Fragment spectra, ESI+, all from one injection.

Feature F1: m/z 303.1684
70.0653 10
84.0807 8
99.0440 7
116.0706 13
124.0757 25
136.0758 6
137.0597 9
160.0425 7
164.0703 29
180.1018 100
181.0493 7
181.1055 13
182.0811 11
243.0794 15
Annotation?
Best ion formula, uncertain: C12H23N4O5+. The call may need more than this one scan. It comes off at 2.3 min.
Fragment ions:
182.0811 C9H12NO3+
181.0493 C9H9O4+
180.1018 C10H14NO2+
164.0703 C9H10NO2+
137.0597 C8H9O2+
136.0758 C8H10NO+
124.0757 C7H10NO+
116.0706 C5H10NO2+
99.0440 C5H7O2+
84.0807 C5H10N+
70.0653 C4H8N+

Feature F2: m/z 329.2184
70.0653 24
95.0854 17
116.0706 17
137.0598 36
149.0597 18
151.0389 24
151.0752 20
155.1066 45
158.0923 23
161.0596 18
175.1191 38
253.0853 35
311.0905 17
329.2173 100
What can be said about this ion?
Best ion formula, uncertain: C15H29N4O4+. A better scan would help confirm this. It comes off at 2.3 min.
Fragment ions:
329.2173 C15H29N4O4+ precursor
175.1191 C6H15N4O2+
161.0596 C10H9O2+
158.0923 C6H12N3O2+
155.1066 C9H15O2+
151.0752 C9H11O2+
151.0389 C8H7O3+
149.0597 C9H9O2+
137.0598 C8H9O2+
116.0706 C5H10NO2+
95.0854 C7H11+
70.0653 C4H8N+

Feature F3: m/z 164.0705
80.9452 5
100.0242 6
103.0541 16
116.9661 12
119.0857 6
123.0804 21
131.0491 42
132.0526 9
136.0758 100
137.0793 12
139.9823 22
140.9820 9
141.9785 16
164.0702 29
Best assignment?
The ion is C9H10NO2+. Another ion of the same compound would help confirm this. It comes off at 2.3 min.

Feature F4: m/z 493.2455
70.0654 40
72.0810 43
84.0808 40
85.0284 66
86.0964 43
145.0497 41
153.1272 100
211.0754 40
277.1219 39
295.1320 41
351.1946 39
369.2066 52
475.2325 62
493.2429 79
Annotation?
Ranked ion formulas (unconfirmed): C27H33N4O5+, score 0.09. Fragments with one fitting formula: 86.0964 C5H12N+, 85.0284 C4H5O2+, 84.0808 C5H10N+, 72.0810 C4H10N+, 70.0654 C4H8N+. Commonly read as 86.0964 (leucine or isoleucine immonium), 84.0808 (lysine or pipecolate immonium), 70.0654 (proline immonium), though other structures fit. It comes off at 2.3 min.

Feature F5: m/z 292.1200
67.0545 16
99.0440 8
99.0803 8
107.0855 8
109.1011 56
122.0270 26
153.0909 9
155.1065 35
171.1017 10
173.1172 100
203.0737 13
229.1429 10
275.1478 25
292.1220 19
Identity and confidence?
Ranked ion formulas (unconfirmed): C12H22NO5S+, score 0.51. The first would be C12H21NO5S as [M+H]+. Assuming C12H22NO5S+: assigned ions: 229.1429 C12H21O4+, 203.0737 C9H15O3S+, 173.1172 C9H17O3+, 171.1017 C9H15O3+, 155.1065 C9H15O2+, 153.0909 C9H13O2+, 122.0270 C3H8NO2S+, 109.1011 C8H13+, 107.0855 C8H11+, 99.0803 C6H11O+, 99.0440 C5H7O2+, 67.0545 C5H7+. It comes off at 2.3 min.

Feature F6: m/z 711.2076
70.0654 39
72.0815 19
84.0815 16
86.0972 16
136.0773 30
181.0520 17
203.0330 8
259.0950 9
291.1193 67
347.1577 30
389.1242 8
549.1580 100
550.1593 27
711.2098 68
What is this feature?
Losses from the precursor: C6H10O5 to 549.1580. Fragments with one fitting formula: 86.0972 C5H12N+, 84.0815 C5H10N+, 72.0815 C4H10N+, 70.0654 C4H8N+. Commonly read as 86.0972 (leucine or isoleucine immonium), 84.0815 (lysine or pipecolate immonium), 70.0654 (proline immonium), though other structures fit. It comes off at 2.3 min.

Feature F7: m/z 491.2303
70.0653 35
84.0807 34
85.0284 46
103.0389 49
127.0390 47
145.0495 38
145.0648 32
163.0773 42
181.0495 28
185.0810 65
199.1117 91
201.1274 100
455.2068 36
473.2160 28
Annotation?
Fragments with one fitting formula: 103.0389 C4H7O3+, 85.0284 C4H5O2+, 84.0807 C5H10N+, 70.0653 C4H8N+. Commonly read as 84.0807 (lysine or pipecolate immonium), 70.0653 (proline immonium), though other structures fit. It comes off at 2.3 min.

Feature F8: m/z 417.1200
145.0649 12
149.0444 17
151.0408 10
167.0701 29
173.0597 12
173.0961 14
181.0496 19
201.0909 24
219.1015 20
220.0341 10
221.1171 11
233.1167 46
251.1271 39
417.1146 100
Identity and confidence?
Unassigned. It comes off at 2.4 min.

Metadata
Species: Homo sapiens
Mass spectrometer: Q Exactive
Preparation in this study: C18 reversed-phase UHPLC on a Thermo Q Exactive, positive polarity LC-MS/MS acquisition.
Material: feces
Method: C18 RP-UHPLC, positive mode, Q Exactive
Study: ONR HumanStudy
